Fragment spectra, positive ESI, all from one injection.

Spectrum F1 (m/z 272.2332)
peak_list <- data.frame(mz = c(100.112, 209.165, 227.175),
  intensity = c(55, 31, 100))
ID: Tentative composition C14H30N3O2+. This scan alone may not settle the call. tR 2.9 min.
Annotated peaks: 100.112: C6H14N+ | 209.165: C12H21N2O+ (loss of C2H9NO) | 227.175: C12H23N2O2+ (loss of C2H7N)

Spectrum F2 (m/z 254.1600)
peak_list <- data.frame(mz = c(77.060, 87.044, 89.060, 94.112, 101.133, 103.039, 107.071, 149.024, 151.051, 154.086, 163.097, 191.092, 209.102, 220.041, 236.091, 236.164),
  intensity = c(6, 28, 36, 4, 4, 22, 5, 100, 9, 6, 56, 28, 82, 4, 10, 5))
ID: Tentative composition C10H24NO6+. tR 1.9 min.
Annotated peaks: 77.060: C3H9O2+ | 87.044: C4H7O2+ | 89.060: C4H9O2+ | 103.039: C4H7O3+ | 107.071: C4H11O3+ | 154.086: C8H12NO2+ | 163.097: C7H15O4+ (loss of C3H9NO2) | 191.092: C8H15O5+ (loss of C2H9NO) | 209.102: C8H17O6+ (loss of C2H7N)

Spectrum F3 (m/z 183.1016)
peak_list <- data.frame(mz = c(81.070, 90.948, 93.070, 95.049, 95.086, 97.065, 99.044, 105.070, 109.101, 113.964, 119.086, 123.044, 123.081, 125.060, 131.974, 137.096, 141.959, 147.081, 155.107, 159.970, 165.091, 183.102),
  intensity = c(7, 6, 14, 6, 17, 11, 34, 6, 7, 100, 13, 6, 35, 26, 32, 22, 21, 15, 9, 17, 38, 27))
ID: C10H15O3+; most likely C10H14O3 as [M+H]+. No structure assigned. tR 3.5 min.
Annotated peaks: 81.070: C6H9+ | 93.070: C7H9+ (loss of C3H6O3) | 95.049: C6H7O+ (loss of C4H8O2) | 95.086: C7H11+ (loss of C3H4O3) | 97.065: C6H9O+ (loss of C4H6O2) | 99.044: C5H7O2+ (loss of C5H8O) | 105.070: C8H9+ (loss of C2H6O3) | 109.101: C8H13+ (loss of C2H2O3) | 119.086: C9H11+ (loss of CH2O2 + H2O) | 123.044: C7H7O2+ (loss of C3H8O) | 123.081: C8H11O+ (loss of C2H4O2) | 125.060: C7H9O2+ (loss of C3H6O) | 137.096: C9H13O+ (loss of CH2O2) | 147.081: C10H11O+ (loss of 2 H2O) | 155.107: C9H15O2+ (loss of CO) | 165.091: C10H13O2+ (loss of H2O) | 183.102: C10H15O3+ (precursor)

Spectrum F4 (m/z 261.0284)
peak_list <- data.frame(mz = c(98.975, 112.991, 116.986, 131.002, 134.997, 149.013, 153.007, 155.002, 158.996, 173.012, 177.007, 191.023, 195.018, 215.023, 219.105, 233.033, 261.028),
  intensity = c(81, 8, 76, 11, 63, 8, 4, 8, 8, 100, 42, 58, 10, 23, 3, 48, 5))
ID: Likely calcium adduct ion: CaC8H13O7+. tR 2.6 min.

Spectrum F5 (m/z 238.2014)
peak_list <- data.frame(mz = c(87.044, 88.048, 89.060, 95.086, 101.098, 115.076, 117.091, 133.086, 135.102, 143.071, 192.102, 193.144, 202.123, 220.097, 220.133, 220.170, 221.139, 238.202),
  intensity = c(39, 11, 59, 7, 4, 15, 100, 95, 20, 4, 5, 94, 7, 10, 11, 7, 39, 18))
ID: C11H28NO4+; most likely C11H24O4 as [M+NH4]+. No structure assigned. This scan alone may not settle the call. tR 3.3 min.
Annotated peaks: 87.044: C4H7O2+ | 89.060: C4H9O2+ | 95.086: C7H11+ | 115.076: C6H11O2+ | 117.091: C6H13O2+ | 135.102: C6H15O3+ | 193.144: C9H21O4+ (loss of C2H7N) | 238.202: C11H28NO4+ (precursor)

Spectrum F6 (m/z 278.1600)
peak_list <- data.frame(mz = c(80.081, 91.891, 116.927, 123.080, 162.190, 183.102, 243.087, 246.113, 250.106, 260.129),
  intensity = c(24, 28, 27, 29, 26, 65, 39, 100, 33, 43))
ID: Tentative composition C12H24NO6+. This ion alone may not settle the call. tR 3.3 min.

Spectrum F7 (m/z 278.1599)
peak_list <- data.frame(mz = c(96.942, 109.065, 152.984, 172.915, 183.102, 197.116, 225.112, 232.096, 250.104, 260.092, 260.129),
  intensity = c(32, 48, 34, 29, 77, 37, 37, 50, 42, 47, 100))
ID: Tentative composition C12H24NO6+. This ion alone may not settle the call. tR 3.5 min.

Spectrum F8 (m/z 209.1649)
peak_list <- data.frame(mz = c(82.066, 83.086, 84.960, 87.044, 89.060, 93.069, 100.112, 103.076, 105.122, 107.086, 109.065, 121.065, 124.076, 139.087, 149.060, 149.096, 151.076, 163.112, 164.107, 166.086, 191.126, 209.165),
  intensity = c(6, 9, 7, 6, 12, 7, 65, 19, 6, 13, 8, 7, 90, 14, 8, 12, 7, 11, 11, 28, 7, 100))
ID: C12H21N2O+; most likely C12H20N2O as [M+H]+. No structure assigned. tR 3.1 min.
Annotated peaks: 82.066: C5H8N+ | 83.086: C6H11+ | 93.069: C7H9+ | 100.112: C6H14N+ | 107.086: C8H11+ | 109.065: C7H9O+ | 121.065: C8H9O+ (loss of C4H12N2) | 124.076: C7H10NO+ (loss of C5H11N) | 139.087: C7H11N2O+ (loss of C5H10) | 149.096: C10H13O+ (loss of C2H8N2) | 163.112: C11H15O+ (loss of CH6N2) | 164.107: C10H14NO+ (loss of C2H7N) | 209.165: C12H21N2O+ (precursor)

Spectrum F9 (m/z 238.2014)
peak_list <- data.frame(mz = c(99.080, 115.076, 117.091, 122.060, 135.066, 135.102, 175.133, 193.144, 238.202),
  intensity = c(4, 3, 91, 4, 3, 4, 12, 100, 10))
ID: Tentative composition C11H28NO4+. Likely class: Organooxygen compounds. tR 3.5 min.
Annotated peaks: 99.080: C6H11O+ | 117.091: C6H13O2+ | 175.133: C9H19O3+ (loss of C2H9NO) | 193.144: C9H21O4+ (loss of C2H7N) | 238.202: C11H28NO4+ (precursor)
Ranked candidates for C11H24O4 [M+NH4]+: 1-[1-(1-ethoxypropan-2-yloxy)propan-2-yloxy]propan-2-ol, CCOCC(C)OCC(C)OCC(C)O, p=0.13 | 3-[3-(3-ethoxypropoxy)propoxy]propan-1-ol, CCOCCCOCCCOCCCO, p=0.05 | something else, p=0.82

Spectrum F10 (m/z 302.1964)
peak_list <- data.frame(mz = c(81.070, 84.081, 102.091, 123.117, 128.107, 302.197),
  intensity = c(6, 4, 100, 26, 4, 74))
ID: [M+H]+ of C15H27NO5; best candidate, uncertain: CC1(C)CC(OC(=O)CCC(=O)O)CC(C)(C)N1CCO. tR 2.3 min.
Annotated peaks: 81.070: C6H9+ | 102.091: C5H12NO+ | 123.117: C9H15+ | 302.197: C15H28NO5+ (precursor)
Ranked candidates for C15H27NO5 [M+H]+: CC1(C)CC(OC(=O)CCC(=O)O)CC(C)(C)N1CCO, p=0.66 | CC1(C)CC(O)CC(C)(C)N1CCOC(=O)CCC(=O)O, p=0.05 | CCON1C(C)(C)CC(OC(=O)CCC(=O)O)CC1(C)C, p=0.04 | CC(O)N1C(C)(C)CC(OC(=O)CCC(=O)O)CC1(C)C, p=0.03 | something else, p=0.22

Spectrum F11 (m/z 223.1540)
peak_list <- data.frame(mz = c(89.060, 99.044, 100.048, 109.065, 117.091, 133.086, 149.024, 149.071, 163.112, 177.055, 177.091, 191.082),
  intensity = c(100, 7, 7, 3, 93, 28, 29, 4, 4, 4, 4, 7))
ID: [M+H]+ of C10H22O5; best candidate, uncertain: 3,6,9,12-Tetraoxatetradecan-1-ol, CCOCCOCCOCCOCCO. Likely class: Organooxygen compounds. tR 3.6 min.
Annotated peaks: 89.060: C4H9O2+ | 99.044: C5H7O2+ | 117.091: C6H13O2+ | 133.086: C6H13O3+ (loss of C4H10O2)
Ranked candidates for C10H22O5 [M+H]+: 3,6,9,12-Tetraoxatetradecan-1-ol, CCOCCOCCOCCOCCO, p=0.55 | something else, p=0.45

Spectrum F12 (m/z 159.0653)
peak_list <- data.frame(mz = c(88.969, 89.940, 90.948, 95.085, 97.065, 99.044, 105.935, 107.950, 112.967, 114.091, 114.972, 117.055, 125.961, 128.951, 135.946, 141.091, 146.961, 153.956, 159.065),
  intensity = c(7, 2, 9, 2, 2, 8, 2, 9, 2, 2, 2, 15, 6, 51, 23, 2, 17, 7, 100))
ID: Likely inorganic or metal-containing ion. tR 2.6 min.

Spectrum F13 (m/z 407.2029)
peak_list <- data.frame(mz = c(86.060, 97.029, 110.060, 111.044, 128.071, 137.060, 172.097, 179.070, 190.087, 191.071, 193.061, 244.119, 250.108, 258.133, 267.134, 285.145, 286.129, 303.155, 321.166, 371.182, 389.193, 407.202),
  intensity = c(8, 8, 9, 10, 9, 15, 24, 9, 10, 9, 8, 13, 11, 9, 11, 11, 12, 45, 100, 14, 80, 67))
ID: Tentative composition C17H31N2O9+. This scan alone may not settle the call. tR 0.9 min.
Annotated peaks: 86.060: C4H8NO+ | 97.029: C5H5O2+ | 110.060: C6H8NO+ | 111.044: C6H7O2+ | 128.071: C6H10NO2+ | 137.060: C8H9O2+ | 172.097: C8H14NO3+ | 179.070: C10H11O3+ | 190.087: C11H12NO2+ | 191.071: C11H11O3+ | 193.061: C9H9N2O3+ | 244.119: C11H18NO5+ | 258.133: C12H20NO5+ | 285.145: C13H21N2O5+ | 286.129: C13H20NO6+ | 303.155: C13H23N2O6+ | 321.166: C13H25N2O7+ (loss of C4H6O2) | 371.182: C17H27N2O7+ (loss of 2 H2O) | 389.193: C17H29N2O8+ (loss of H2O) | 407.202: C17H31N2O9+ (precursor)

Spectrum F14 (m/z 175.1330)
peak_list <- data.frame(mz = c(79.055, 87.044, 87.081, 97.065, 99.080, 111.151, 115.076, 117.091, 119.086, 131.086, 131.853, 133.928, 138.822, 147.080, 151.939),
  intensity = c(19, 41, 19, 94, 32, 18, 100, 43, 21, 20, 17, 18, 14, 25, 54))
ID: C9H19O3+; most likely C9H18O3 as [M+H]+. No structure assigned. tR 3.5 min.
Annotated peaks: 79.055: C6H7+ (loss of C3H12O3) | 87.044: C4H7O2+ (loss of C5H12O) | 87.081: C5H11O+ (loss of C4H8O2) | 97.065: C6H9O+ (loss of C3H10O2) | 99.080: C6H11O+ (loss of C3H8O2) | 115.076: C6H11O2+ (loss of C3H8O) | 117.091: C6H13O2+ (loss of C3H6O)
Ranked candidates for C9H18O3 [M+H]+: 1-prop-2-enoxy-3-propoxypropan-2-ol, C=CCOCC(O)COCCC, p=0.22 | something else, p=0.78

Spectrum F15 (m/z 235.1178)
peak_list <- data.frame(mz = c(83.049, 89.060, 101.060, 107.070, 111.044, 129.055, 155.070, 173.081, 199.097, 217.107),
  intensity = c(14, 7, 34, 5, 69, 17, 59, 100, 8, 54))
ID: [M+H]+ of C10H18O6; best candidate, uncertain: 6-[2-(2-hydroxyethoxy)ethoxy]-6-oxohexanoic acid, O=C(O)CCCCC(=O)OCCOCCO. Likely class: Hydroxy acids and derivatives. tR 3.6 min.
Annotated peaks: 83.049: C5H7O+ | 89.060: C4H9O2+ | 101.060: C5H9O2+ | 107.070: C4H11O3+ | 111.044: C6H7O2+ | 129.055: C6H9O3+ | 155.070: C8H11O3+ (loss of C2H8O3) | 173.081: C8H13O4+ (loss of C2H6O2) | 199.097: C10H15O4+ (loss of 2 H2O) | 217.107: C10H17O5+ (loss of H2O)
Ranked candidates for C10H18O6 [M+H]+: 6-[2-(2-hydroxyethoxy)ethoxy]-6-oxohexanoic acid, O=C(O)CCCCC(=O)OCCOCCO, p=0.53 | bis(2-hydroxyethyl) hexanedioate, O=C(CCCCC(=O)OCCO)OCCO, p=0.18 | something else, p=0.29

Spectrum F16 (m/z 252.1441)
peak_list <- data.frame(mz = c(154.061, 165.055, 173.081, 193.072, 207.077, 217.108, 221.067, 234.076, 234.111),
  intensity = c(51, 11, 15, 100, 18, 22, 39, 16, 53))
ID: Tentative composition C10H22NO6+. The call may need more than this one scan. tR 2.5 min.

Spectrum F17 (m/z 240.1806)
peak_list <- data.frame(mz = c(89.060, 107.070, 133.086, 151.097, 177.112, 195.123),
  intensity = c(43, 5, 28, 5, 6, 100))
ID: [M+NH4]+ of C10H22O5, probably 3,6,9,12-Tetraoxatetradecan-1-ol, CCOCCOCCOCCOCCO. Likely class: Organooxygen compounds. tR 1.8 min.
Annotated peaks: 89.060: C4H9O2+ | 107.070: C4H11O3+ from *OCCOCCO | 151.097: C6H15O4+ from *OCCOCCOCCO | 177.112: C8H17O4+ (loss of C2H9NO) | 195.123: C8H19O5+ (loss of C2H7N)
Ranked candidates for C10H22O5 [M+NH4]+: 3,6,9,12-Tetraoxatetradecan-1-ol, CCOCCOCCOCCOCCO, p=0.73 | something else, p=0.27

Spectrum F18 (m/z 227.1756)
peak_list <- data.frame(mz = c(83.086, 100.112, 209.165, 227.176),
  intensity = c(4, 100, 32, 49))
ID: [M+H]+ of C12H22N2O2; best candidate, uncertain: 1,8-diazacyclotetradecane-2,7-dione, O=C1CCCCC(=O)NCCCCCCN1. tR 1.1 min.
Annotated peaks: 83.086: C6H11+ | 100.112: C6H14N+ | 209.165: C12H21N2O+ (loss of H2O) | 227.176: C12H23N2O2+ (precursor)
Ranked candidates for C12H22N2O2 [M+H]+: 1,8-diazacyclotetradecane-2,7-dione, O=C1CCCCC(=O)NCCCCCCN1, p=0.65 | something else, p=0.35

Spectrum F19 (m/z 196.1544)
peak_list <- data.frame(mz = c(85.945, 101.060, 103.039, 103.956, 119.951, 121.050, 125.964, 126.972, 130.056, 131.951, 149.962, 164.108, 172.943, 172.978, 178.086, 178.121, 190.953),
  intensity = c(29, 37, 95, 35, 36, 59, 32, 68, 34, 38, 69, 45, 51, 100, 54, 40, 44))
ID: Tentative composition C8H22NO4+. This scan alone may not settle the call. tR 1.1 min.

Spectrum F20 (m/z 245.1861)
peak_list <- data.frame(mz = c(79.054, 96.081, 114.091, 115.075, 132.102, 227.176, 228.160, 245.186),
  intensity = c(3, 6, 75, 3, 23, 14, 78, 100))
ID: [M+H]+ of C12H24N2O3, probably N-(6-aminohexanoyl)-6-aminohexanoic acid, NCCCCCC(=O)NCCCCCC(=O)O. Likely class: Fatty Acyls. tR 2.3 min.
Annotated peaks: 96.081: C6H10N+ | 114.091: C6H12NO+ from *C(=O)CCCCCN | 115.075: C6H11O2+ from *CCCCCC(=O)O | 132.102: C6H14NO2+ from *NCCCCCC(=O)O | 227.176: C12H23N2O2+ (loss of H2O) | 228.160: C12H22NO3+ (loss of NH3) | 245.186: C12H25N2O3+ (precursor)
Ranked candidates for C12H24N2O3 [M+H]+: N-(6-aminohexanoyl)-6-aminohexanoic acid, NCCCCCC(=O)NCCCCCC(=O)O, p=0.74 | something else, p=0.26

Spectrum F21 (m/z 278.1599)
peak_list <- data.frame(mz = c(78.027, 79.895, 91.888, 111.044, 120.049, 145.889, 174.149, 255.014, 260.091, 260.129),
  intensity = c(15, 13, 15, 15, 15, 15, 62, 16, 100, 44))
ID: Fragments with one fitting formula: 174.149 C9H20NO2+. Formula: undetermined. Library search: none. tR 3.1 min.

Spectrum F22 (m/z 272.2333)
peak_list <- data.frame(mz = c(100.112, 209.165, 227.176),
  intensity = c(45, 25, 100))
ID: Tentative composition C14H30N3O2+. This scan alone may not settle the call. tR 3.0 min.
Annotated peaks: 100.112: C6H14N+ | 209.165: C12H21N2O+ (loss of C2H9NO) | 227.176: C12H23N2O2+ (loss of C2H7N)

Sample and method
Source given for the study: environmental samples
Acquired on: Q Exactive
Run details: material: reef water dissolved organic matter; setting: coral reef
Project: Moorea2021 Diel PearlJam Recharge
Tags: Coral reefs, DOM
Repository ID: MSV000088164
